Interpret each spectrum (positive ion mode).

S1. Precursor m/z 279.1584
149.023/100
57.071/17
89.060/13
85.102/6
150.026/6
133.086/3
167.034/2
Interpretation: Ion C16H23O4+, likely [M+H]+ of C16H22O4; structure open. Likely class: Benzene and substituted derivatives. RT = 16.8 min.
Candidates for C16H22O4 [M+H]+, with the chance of each: Dibutyl phthalate, CCCCOC(=O)c1ccccc1C(=O)OCCCC: 0.30 | Diisobutyl phthalate, CC(C)COC(=O)c1ccccc1C(=O)OCC(C)C: 0.11 | not listed: 0.59
Assigned peaks: 57.071 C4H9+ | 85.102 C6H13+ (C10H10O4 lost) | 149.023 C8H5O3+ (C8H18O lost)

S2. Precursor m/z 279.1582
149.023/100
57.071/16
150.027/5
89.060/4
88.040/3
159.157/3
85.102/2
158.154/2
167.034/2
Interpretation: Ion C16H23O4+, likely [M+H]+ of C16H22O4; structure open. Likely class: Benzene and substituted derivatives. RT = 17.9 min.
Candidates for C16H22O4 [M+H]+, with the chance of each: Dibutyl phthalate, CCCCOC(=O)c1ccccc1C(=O)OCCCC: 0.30 | Diisobutyl phthalate, CC(C)COC(=O)c1ccccc1C(=O)OCC(C)C: 0.11 | not listed: 0.59
Assigned peaks: 57.071 C4H9+ | 149.023 C8H5O3+ (C8H18O lost)

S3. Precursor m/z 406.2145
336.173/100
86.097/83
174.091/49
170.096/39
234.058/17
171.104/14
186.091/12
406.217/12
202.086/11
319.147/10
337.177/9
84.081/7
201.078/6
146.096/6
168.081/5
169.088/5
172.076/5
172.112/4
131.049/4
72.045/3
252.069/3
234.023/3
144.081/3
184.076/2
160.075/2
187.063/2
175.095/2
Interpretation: Tentatively CCCC(=O)NCCCCCNS(=O)(=O)c1cccc2c(N(C)C)cccc12 or a related isomer (C21H31N3O3S, [M+H]+). Likely class: Naphthalenes. RT = 17.9 min.
Candidates for C21H31N3O3S [M+H]+, with the chance of each: CCCC(=O)NCCCCCNS(=O)(=O)c1cccc2c(N(C)C)cccc12: 0.37 | not listed: 0.63
Assigned peaks: 84.081 C5H10N+ | 86.097 C5H12N+ | 131.049 C9H7O+ | 146.096 C10H12N+ | 170.096 C12H12N+ | 171.104 C12H13N+• | 172.076 C11H10NO+ | 172.112 C12H14N+ | 174.091 C11H12NO+ | 186.091 C12H12NO+ | 202.086 C12H12NO2+ | 234.058 C12H12NO2S+ (C9H20N2O lost) | 319.147 C17H23N2O2S+ (C4H9NO lost) | 336.173 C17H26N3O2S+ (C4H6O lost) | 406.217 C21H32N3O3S+ (precursor)

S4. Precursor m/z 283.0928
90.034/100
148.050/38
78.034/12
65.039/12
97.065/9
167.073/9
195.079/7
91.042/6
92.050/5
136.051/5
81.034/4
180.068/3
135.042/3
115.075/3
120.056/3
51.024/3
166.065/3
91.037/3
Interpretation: Tentatively 1-(benzotriazol-1-yloxymethoxy)benzotriazole, c1ccc2c(c1)nnn2OCOn1nnc2ccccc21 or a related isomer (C13H10N6O2, [M+H]+). RT = 18.6 min.
Candidates for C13H10N6O2 [M+H]+, with the chance of each: 1-(benzotriazol-1-yloxymethoxy)benzotriazole, c1ccc2c(c1)nnn2OCOn1nnc2ccccc21: 0.43 | N,N'-bis(2,1,3-benzoxadiazol-4-yl)methanediamine, c1cc(NCNc2cccc3nonc23)c2nonc2c1: 0.06 | not listed: 0.51
Assigned peaks: 65.039 C5H5+ | 78.034 C5H4N+ | 81.034 C5H5O+ | 90.034 C6H4N+ (C7H7N5O2 lost) | 92.050 C6H6N+ (C7H5N5O2 lost) | 136.051 C6H6N3O+ (C7H5N3O lost) | 148.050 C7H6N3O+ (C6H5N3O lost)

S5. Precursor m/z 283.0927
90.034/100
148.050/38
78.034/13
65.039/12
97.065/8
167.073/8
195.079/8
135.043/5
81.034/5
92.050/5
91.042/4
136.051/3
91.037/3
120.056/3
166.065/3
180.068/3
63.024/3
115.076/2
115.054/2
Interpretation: Tentatively 1-(benzotriazol-1-yloxymethoxy)benzotriazole, c1ccc2c(c1)nnn2OCOn1nnc2ccccc21 or a related isomer (C13H10N6O2, [M+H]+). RT = 19.1 min.
Candidates for C13H10N6O2 [M+H]+, with the chance of each: 1-(benzotriazol-1-yloxymethoxy)benzotriazole, c1ccc2c(c1)nnn2OCOn1nnc2ccccc21: 0.43 | N,N'-bis(2,1,3-benzoxadiazol-4-yl)methanediamine, c1cc(NCNc2cccc3nonc23)c2nonc2c1: 0.06 | not listed: 0.51
Assigned peaks: 65.039 C5H5+ | 78.034 C5H4N+ | 81.034 C5H5O+ | 90.034 C6H4N+ (C7H7N5O2 lost) | 92.050 C6H6N+ (C7H5N5O2 lost) | 148.050 C7H6N3O+ (C6H5N3O lost)

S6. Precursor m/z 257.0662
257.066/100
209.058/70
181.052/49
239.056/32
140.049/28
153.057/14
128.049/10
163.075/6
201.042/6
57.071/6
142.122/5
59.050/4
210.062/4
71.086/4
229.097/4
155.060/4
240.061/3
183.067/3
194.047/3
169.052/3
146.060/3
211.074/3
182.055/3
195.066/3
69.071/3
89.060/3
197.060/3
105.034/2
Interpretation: Ion C12H9N4O3+, likely [M+H]+ of C12H8N4O3; structure open. RT = 17.1 min.
Assigned peaks: 128.049 C9H6N+ (C3H3N3O3 lost) | 140.049 C10H6N+ (C2H3N3O3 lost) | 146.060 C9H8NO+ (C3HN3O2 lost) | 153.057 C11H7N+• | 169.052 C9H5N4+ (C3H4O3 lost) | 183.067 C10H7N4+ (C2H2O3 lost) | 239.056 C12H7N4O2+ (H2O lost) | 257.066 C12H9N4O3+ (precursor)

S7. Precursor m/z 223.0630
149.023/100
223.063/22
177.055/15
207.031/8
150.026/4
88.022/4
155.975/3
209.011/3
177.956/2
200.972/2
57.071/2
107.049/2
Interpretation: Likely calcium adduct ion: CaC10H15O3+. RT = 18.1 min

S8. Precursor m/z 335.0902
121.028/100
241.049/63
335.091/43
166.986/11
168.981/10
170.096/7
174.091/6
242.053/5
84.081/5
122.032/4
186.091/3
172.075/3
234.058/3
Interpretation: Ion C20H15O5+, likely [M+H]+ of C20H14O5; structure open. RT = 17.5 min.
Candidates for C20H14O5 [M+H]+, with the chance of each: O=C(c1ccc(O)cc1)c1ccc(O)c(C(=O)c2ccc(O)cc2)c1: 0.45 | 7-hydroxy-3,3-bis(4-hydroxyphenyl)-2-benzofuran-1-one, O=C1OC(c2ccc(O)cc2)(c2ccc(O)cc2)c2cccc(O)c21: 0.06 | O=C(c1ccc(O)cc1)c1cc(O)cc(C(=O)c2ccc(O)cc2)c1: 0.05 | 4-hydroxy-3,3-bis(4-hydroxyphenyl)-2-benzofuran-1-one, O=C1OC(c2ccc(O)cc2)(c2ccc(O)cc2)c2c(O)cccc21: 0.04 | not listed: 0.40
Assigned peaks: 121.028 C7H5O2+ | 241.049 C14H9O4+ (C6H6O lost) | 335.091 C20H15O5+ (precursor)

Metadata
Source given for the study: environmental samples
This injection: method: carboxylic derivatization
Data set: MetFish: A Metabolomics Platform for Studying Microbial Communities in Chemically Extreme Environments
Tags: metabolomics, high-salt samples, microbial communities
